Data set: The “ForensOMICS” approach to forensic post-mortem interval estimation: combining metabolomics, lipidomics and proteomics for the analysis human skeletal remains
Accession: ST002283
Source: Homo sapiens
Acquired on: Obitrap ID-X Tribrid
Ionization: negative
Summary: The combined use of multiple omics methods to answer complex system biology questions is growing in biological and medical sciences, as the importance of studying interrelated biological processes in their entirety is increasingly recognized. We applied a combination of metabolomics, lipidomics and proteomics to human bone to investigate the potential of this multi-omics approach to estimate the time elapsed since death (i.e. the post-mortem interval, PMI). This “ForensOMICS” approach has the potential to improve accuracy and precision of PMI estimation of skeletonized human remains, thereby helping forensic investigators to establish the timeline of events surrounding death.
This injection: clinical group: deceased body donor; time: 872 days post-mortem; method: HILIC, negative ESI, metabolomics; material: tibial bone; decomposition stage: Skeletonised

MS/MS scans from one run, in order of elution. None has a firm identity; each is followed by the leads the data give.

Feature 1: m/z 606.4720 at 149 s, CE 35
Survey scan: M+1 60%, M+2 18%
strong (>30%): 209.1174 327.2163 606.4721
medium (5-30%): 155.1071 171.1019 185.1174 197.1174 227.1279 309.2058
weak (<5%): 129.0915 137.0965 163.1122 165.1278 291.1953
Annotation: Ranked ion formulas (unconfirmed): C36H64NO6- (score 0.61, explains 98%). Under C36H64NO6-: main product ions: 327.2163 C18H31O5-, 309.2058 C18H29O4-, 291.1953 C18H27O3-, 227.1279 C12H19O4-, 209.1174 C12H17O3-, 197.1174 C11H17O3-, 185.1174 C10H17O3-, 171.1019 C9H15O3-, 155.1071 C9H15O2-, 129.0915 C7H13O2-.

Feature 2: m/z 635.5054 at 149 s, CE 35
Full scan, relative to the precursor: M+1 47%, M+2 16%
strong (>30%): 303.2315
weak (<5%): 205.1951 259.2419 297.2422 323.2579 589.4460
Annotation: [M-H]- of C42H68O4; a weak lead is CCC=CCC=CCC=CCC=CCCCCCCC(=O)OC(C=CCC=CCC=CCCCCC)CCCCCCCC(=O)O or something close to it.
Candidates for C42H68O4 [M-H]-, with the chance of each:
0.61 CCC=CCC=CCC=CCC=CCCCCCCC(=O)OC(C=CCC=CCC=CCCCCC)CCCCCCCC(=O)O
0.39 other
Fragment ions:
259.2419: C19H31-
303.2315: C20H31O2-

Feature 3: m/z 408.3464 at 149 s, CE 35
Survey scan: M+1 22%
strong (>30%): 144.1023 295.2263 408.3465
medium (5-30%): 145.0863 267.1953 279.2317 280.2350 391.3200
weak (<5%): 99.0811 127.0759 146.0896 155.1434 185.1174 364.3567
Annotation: C25H46NO3-; most likely C25H47NO3 as [M-H]-. No structure assigned.
Candidates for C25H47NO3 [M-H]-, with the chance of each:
0.07 CCCCCCCCC=CCCCCCCCC(=O)NC(CCCCC)C(=O)O (in silico)
0.93 other
Fragment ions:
144.1023: C7H14NO2-
145.0863: C7H13O3-
267.1953: C16H27O3- loss of C9H19N
279.2317: C18H31O2- loss of C7H15NO
295.2263: C18H31O3- loss of C7H15N
364.3567: C24H46NO- loss of CO2
391.3200: C25H43O3- loss of NH3
408.3465: precursor

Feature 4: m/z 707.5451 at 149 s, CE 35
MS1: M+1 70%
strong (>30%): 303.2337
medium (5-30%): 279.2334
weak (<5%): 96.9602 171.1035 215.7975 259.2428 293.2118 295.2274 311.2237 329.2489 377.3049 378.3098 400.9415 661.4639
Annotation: Ranked ion formulas (unconfirmed): C42H75O8- (score 0.62, explains 72%). Under C42H75O8-: fragments: 303.2337 C20H31O2-, 295.2274 C18H31O3-, 279.2334 C18H31O2-, 259.2428 C19H31-.

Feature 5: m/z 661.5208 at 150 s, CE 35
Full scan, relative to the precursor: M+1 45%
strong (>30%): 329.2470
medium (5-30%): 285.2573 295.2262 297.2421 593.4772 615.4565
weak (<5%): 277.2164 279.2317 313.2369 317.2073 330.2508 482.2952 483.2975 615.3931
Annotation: C44H69O4-; most likely C44H70O4 as [M-H]-. No structure assigned.
Candidates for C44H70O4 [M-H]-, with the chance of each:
0.30 CCC=CCC=CCC=CCC=CCC=CCCCCCC(=O)OC(C=CCC=CCC=CCCCCC)CCCCCCCC(=O)O
0.05 CCC=CCC=CCC=CCC=CCC=CCCCCCC(=O)OC(CCCCCCC=CCC=CCC=CCCCCC)CC(=O)O (in silico)
0.65 other
Fragment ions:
285.2573: C21H33-
295.2262: C18H31O3-
297.2421: C18H33O3-
329.2470: C22H33O2-

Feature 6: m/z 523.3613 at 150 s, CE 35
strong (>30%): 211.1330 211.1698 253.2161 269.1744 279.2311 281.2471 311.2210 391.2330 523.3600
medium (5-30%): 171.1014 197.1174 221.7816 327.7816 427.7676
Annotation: Ion formula C30H51O7-; adduct and structure open. This scan alone may not settle the call. The spectrum may be mixed.
Fragment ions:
171.1014: C9H15O3-
197.1174: C11H17O3-
211.1330: C12H19O3-
211.1698: C13H23O2-
253.2161: C16H29O2-
269.1744: C15H25O4-
279.2311: C18H31O2-
281.2471: C18H33O2-
311.2210: C18H31O4-
523.3600: precursor

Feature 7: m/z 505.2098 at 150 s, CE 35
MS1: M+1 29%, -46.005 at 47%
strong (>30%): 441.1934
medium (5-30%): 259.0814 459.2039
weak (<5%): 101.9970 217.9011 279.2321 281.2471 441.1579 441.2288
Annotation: Precursor loses CH2O2 + H2O to 441.1934. Ranked ion formulas (unconfirmed): C23H37O10S- (score 0.40, explains 94%).

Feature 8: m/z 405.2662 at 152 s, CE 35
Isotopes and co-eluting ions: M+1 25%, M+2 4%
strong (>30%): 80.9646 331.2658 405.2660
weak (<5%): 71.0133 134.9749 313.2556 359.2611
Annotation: Precursor loses C2H2O3 to 331.2658. Ranked ion formulas (unconfirmed): C21H41O5S- (score 0.52, explains 100%). Under C21H41O5S-: assigned ions: 331.2658 C19H39O2S-, 313.2556 C19H37OS-, 134.9749 C3H3O4S-, 80.9646 HO3S-, 71.0133 C3H3O2-.

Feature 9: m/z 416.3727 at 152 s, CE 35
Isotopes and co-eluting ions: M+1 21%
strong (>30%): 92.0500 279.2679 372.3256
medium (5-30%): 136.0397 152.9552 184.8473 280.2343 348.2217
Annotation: Ranked ion formulas (unconfirmed): C24H50NO4- (score 0.73, explains 56%). If right, neutral C24H51NO4, [M-H]-.

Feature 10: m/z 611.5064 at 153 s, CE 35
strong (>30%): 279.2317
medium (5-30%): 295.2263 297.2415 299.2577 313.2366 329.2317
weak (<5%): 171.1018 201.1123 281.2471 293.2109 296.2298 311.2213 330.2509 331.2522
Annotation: C40H67O4-; most likely C40H68O4 as [M-H]-. No structure assigned. The spectrum may be mixed.
Candidates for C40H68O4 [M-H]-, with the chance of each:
0.30 CCCCCC=CCC=CCC=CC(CCCCCCCC(=O)O)OC(=O)CCCCCCCC=CCC=CCCCCC
0.09 CCCCCC=CCC=CCCCCCCCC(=O)OCC=CCOC(=O)CCCCCCCC=CCC=CCCCCC
0.08 CCC=CCC=CCC=CCC=CCCCCCCCCC(=O)OC(C=CCCCCCCCC)CCCCCCC(=O)O
0.04 CCC=CCC=CCC=CCCCCCCCCCC(=O)OC(C=CCC=CCCCCC)CCCCCCCCC(=O)O
0.49 other
Fragment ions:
279.2317: C18H31O2-
295.2263: C18H31O3-
297.2415: C18H33O3-
299.2577: C18H35O3-
313.2366: C18H33O4-

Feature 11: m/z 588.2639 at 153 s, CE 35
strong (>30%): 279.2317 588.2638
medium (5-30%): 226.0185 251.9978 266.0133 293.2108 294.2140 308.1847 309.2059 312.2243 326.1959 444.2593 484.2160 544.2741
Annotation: Precursor loses CO2 to 544.2741. The spectrum may be mixed.

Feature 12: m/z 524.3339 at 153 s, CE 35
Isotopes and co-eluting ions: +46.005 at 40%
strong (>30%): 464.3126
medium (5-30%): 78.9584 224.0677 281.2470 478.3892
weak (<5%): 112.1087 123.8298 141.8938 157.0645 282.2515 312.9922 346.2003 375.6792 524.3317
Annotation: C25H51NO8P-; most likely C24H50NO6P as [M+HCOO]-. No structure assigned.
Fragment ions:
78.9584: O3P-
224.0677: C7H15NO5P-
281.2470: C18H33O2-
464.3126: C23H47NO6P- loss of C2H4O2
524.3317: precursor

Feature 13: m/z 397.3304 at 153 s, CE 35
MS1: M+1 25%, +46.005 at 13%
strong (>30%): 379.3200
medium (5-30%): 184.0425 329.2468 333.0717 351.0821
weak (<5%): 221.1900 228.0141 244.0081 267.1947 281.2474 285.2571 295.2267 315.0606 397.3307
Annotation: Precursor loses H2O to 379.3200. Ranked ion formulas (unconfirmed): C24H45O4- (score 0.87, explains 54%). If right, neutral C24H46O4, [M-H]-.

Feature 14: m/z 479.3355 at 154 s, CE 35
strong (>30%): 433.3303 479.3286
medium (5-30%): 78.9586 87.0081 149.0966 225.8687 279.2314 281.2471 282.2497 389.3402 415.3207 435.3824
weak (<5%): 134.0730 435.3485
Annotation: Tentative composition C28H47O6-. This scan alone may not settle the call. The spectrum may be mixed.
Fragment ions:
87.0081: C3H3O3-
149.0966: C10H13O-
279.2314: C18H31O2-
281.2471: C18H33O2- loss of C10H14O4
389.3402: C26H45O2- loss of C2H2O4
415.3207: C27H43O3- loss of CH2O2 + H2O
433.3303: C27H45O4- loss of CH2O2
435.3485: C27H47O4- loss of CO2

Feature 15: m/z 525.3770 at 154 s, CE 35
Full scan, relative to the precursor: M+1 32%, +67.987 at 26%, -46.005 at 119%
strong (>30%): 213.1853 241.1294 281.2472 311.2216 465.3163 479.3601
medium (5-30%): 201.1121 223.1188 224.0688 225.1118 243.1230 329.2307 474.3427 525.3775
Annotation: Ion formula C30H53O7-; adduct and structure open. Likely class: Glycerolipids. This scan alone may not settle the call.
Fragment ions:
201.1121: C10H17O4-
213.1853: C13H25O2-
223.1188: C9H19O6-
225.1118: C12H17O4-
241.1294: C9H21O7-
243.1230: C12H19O5-
281.2472: C18H33O2-
311.2216: C18H31O4-
329.2307: C18H33O5- loss of C12H20O2
465.3163: C27H45O6- loss of C3H8O
525.3775: precursor

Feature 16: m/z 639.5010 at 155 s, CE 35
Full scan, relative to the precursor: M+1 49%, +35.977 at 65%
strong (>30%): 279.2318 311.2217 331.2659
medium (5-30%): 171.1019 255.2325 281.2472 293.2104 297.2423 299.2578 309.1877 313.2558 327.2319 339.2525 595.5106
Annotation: C41H67O5-; most likely C41H68O5 as [M-H]-. No structure assigned. This scan alone may not settle the call.
Fragment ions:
171.1019: C9H15O3-
255.2325: C16H31O2-
279.2318: C18H31O2-
281.2472: C18H33O2-
293.2104: C18H29O3-
297.2423: C18H33O3-
299.2578: C18H35O3-
309.1877: C21H25O2-
311.2217: C18H31O4-
327.2319: C22H31O2-
331.2659: C22H35O2-
339.2525: C20H35O4-
595.5106: C40H67O3- loss of CO2

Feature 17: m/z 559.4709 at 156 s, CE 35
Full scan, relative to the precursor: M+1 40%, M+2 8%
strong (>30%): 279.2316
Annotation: Ion formula C36H63O4-; adduct and structure open. This scan alone may not settle the call.
Fragment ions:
279.2316: C18H31O2-

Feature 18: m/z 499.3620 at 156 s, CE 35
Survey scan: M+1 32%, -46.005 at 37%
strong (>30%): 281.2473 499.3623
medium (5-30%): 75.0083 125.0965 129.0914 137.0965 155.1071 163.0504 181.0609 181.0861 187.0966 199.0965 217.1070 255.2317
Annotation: Tentative composition C28H51O7-.
Fragment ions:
75.0083: C2H3O3-
125.0965: C8H13O-
129.0914: C7H13O2-
137.0965: C9H13O-
155.1071: C9H15O2-
181.0861: C10H13O3-
187.0966: C9H15O4-
199.0965: C10H15O4-
217.1070: C10H17O5-
255.2317: C16H31O2-
281.2473: C18H33O2-
499.3623: precursor

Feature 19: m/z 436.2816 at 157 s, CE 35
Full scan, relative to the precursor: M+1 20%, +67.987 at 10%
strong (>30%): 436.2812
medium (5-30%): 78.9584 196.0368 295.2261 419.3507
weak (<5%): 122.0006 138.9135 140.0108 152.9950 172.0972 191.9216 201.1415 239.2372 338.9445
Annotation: C21H43NO6P-; most likely C21H44NO6P as [M-H]-. No structure assigned.
Fragment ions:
78.9584: O3P-
122.0006: C2H5NO3P-
140.0108: C2H7NO4P-
152.9950: C3H6O5P-
172.0972: C8H14NO3-
196.0368: C5H11NO5P-
239.2372: C16H31O- loss of C5H12NO5P
295.2261: C18H31O3- loss of C3H12NO3P
436.2812: precursor

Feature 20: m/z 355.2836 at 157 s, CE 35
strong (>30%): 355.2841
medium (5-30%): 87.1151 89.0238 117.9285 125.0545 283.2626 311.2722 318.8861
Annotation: Tentative composition C21H39O4-. The spectrum may be mixed.

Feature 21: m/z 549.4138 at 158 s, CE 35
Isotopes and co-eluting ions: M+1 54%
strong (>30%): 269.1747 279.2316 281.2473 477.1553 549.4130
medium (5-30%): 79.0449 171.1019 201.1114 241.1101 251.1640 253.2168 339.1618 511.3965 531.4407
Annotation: Ranked ion formulas (unconfirmed): C33H57O6- (score 0.49, explains 58%).

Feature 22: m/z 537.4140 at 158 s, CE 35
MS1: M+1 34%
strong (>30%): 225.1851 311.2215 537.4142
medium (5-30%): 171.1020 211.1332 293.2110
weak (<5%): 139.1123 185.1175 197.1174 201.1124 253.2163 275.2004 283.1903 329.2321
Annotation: Tentative composition C32H57O6-.
Fragment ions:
171.1020: C9H15O3-
211.1332: C12H19O3-
225.1851: C14H25O2-
293.2110: C18H29O3-
311.2215: C18H31O4-
329.2321: C18H33O5-
537.4142: precursor

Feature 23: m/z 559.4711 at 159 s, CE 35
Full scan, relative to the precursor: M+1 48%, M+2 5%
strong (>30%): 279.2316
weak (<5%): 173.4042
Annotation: Ion formula C36H63O4-; adduct and structure open. This scan alone may not settle the call.
Fragment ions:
279.2316: C18H31O2-

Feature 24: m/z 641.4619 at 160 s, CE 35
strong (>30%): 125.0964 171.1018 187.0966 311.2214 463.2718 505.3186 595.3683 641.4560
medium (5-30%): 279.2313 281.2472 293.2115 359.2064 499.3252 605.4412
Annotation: Tentative composition C36H65O9-.
Fragment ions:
125.0964: C8H13O-
171.1018: C9H15O3-
187.0966: C9H15O4-
279.2313: C18H31O2-
281.2472: C18H33O2-
293.2115: C18H29O3-
311.2214: C18H31O4-
359.2064: C18H31O7-
499.3252: C27H47O8- loss of C9H18O
605.4412: C36H61O7- loss of 2 H2O
641.4560: precursor

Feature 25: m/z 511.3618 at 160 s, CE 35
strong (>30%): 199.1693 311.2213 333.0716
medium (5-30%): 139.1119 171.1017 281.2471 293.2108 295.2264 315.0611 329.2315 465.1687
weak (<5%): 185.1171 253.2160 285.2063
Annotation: Ion formula C29H51O7-; adduct and structure open. This scan alone may not settle the call. The spectrum may be mixed.
Fragment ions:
139.1119: C9H15O-
171.1017: C9H15O3-
185.1171: C10H17O3-
199.1693: C12H23O2-
281.2471: C18H33O2-
285.2063: C16H29O4-
293.2108: C18H29O3-
295.2264: C18H31O3-
311.2213: C18H31O4-
329.2315: C18H33O5- loss of C11H18O2

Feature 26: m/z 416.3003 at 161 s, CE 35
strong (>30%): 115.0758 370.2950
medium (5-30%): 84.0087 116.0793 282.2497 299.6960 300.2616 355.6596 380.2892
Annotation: Tentative composition C22H42NO6-. This scan alone may not settle the call. The spectrum may be mixed.
Fragment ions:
84.0087: C3H2NO2-
115.0758: C6H11O2-
370.2950: C21H40NO4- loss of CH2O2

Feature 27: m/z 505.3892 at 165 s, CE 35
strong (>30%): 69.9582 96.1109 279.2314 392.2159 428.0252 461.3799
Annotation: Tentative composition C31H53O5-. Much of the strong signal is not assigned to this ion.

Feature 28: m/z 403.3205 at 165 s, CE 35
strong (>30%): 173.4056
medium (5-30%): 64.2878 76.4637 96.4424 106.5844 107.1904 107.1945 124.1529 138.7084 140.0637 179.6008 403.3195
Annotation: Tentative composition C26H43O3-. Another ion of the same compound would help confirm this. Much of the strong signal is not assigned to this ion. The spectrum may be mixed.

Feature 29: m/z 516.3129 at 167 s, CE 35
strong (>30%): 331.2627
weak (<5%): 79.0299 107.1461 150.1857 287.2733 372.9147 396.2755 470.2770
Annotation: Ranked ion formulas (unconfirmed): C26H46NO9- (score 0.10, explains 74%).
